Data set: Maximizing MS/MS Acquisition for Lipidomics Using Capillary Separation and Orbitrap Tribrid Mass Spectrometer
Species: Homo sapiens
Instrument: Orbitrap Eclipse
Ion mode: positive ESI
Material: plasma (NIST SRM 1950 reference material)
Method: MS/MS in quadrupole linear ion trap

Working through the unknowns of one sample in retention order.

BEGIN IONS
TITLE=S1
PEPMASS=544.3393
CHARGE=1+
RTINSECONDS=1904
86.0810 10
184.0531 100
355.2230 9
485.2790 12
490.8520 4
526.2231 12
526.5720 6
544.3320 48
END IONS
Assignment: Tentative composition C26H52NNaO7P+. Another ion of the same compound would help confirm this.

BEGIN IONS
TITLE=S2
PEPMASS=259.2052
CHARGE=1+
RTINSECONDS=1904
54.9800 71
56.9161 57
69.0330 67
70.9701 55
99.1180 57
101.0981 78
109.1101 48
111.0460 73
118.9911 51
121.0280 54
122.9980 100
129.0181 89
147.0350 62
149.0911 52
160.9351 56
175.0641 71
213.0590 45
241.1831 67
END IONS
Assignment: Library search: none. No formula scored well.

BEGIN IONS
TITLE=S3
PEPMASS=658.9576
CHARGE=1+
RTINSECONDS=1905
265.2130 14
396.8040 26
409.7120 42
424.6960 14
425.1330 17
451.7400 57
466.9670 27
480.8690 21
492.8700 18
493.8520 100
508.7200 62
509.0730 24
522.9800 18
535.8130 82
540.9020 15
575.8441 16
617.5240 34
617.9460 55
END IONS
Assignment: Likely inorganic or metal-containing ion. Confidence 0.65.
